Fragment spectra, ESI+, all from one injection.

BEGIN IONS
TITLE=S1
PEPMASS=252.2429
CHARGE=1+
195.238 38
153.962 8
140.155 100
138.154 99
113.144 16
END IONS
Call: Ion formula C15H30N3+; adduct and structure open. A better scan would help confirm this. Some main peaks are unassigned, so the spectrum may be mixed. It comes off at 4909 s.

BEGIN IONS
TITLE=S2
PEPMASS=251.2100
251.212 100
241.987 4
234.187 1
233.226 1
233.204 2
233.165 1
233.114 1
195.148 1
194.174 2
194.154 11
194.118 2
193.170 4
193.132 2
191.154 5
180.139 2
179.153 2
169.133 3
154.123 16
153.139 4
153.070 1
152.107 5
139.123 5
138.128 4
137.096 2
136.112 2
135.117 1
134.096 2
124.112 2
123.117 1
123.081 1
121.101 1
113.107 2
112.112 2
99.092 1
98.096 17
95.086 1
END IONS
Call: Formula candidates: C15H27N2O+ 0.81. Top candidate: [M+H]+ of C15H26N2O. Under C15H27N2O+: main product ions: 234.187 C15H24NO+, 195.148 C11H19N2O+, 194.154 C12H20NO+, 193.170 C12H21N2+, 193.132 C11H17N2O+, 191.154 C12H19N2+, 180.139 C11H18NO+, 179.153 C11H19N2+, 169.133 C9H17N2O+, 154.123 C9H16NO+, 153.139 C9H17N2+, 152.107 C9H14NO+, 139.123 C8H15N2+, 138.128 C9H16N+, 137.096 C9H13O+, 136.112 C9H14N+, 135.117 C10H15+, 134.096 C9H12N+, 124.112 C8H14N+, 123.117 C9H15+, 123.081 C8H11O+, 121.101 C9H13+, 113.107 C6H13N2+, 112.112 C7H14N+, 99.092 C5H11N2+, 98.096 C6H12N+, 95.086 C7H11+. It comes off at 4914 s.

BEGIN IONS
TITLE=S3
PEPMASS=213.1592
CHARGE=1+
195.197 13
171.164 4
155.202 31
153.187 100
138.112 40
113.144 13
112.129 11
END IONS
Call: Ion formula probably C11H21N2O2+. A better scan would help confirm this. Some main peaks are unassigned, so the spectrum may be mixed. It comes off at 4916 s.

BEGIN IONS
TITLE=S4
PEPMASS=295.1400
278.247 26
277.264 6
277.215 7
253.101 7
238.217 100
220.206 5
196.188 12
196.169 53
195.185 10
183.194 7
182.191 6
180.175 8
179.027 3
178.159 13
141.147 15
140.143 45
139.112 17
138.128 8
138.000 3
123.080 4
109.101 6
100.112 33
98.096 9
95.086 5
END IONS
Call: Fragments with one fitting formula: 140.143 C9H18N+, 138.128 C9H16N+, 109.101 C8H13+, 100.112 C6H14N+, 98.096 C6H12N+, 95.086 C7H11+. It comes off at 4917 s.

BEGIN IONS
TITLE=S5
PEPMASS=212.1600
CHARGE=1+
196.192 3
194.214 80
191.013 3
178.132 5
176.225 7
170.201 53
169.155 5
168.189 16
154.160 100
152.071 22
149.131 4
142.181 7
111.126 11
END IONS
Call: Unknown. It comes off at 4920 s.

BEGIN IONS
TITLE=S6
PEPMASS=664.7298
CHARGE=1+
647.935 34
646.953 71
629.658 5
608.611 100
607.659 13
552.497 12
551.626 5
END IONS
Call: Likely inorganic or metal-containing ion. A better scan would help confirm this. It comes off at 4923 s.

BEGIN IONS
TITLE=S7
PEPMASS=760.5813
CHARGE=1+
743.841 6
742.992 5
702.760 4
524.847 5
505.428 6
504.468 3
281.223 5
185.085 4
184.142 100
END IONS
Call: Ion formula probably C42H83NO8P+. A better scan would help confirm this. Some main peaks are unassigned, so the spectrum may be mixed. It comes off at 4924 s.

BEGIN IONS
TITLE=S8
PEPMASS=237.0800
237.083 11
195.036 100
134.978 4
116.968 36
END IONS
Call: Reads as calcium adduct ion (CaC8H21O3S+). It comes off at 4928 s.

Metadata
Sample origin: Homo sapiens
Acquired on: LTQ Orbitrap Velos
Study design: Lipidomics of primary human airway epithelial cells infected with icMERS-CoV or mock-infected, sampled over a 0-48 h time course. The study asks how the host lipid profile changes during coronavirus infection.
Material: primary human airway epithelial cells
Treatment: mock infection
Method: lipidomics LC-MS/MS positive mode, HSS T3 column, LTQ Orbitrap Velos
Time: 12 h
Dataset: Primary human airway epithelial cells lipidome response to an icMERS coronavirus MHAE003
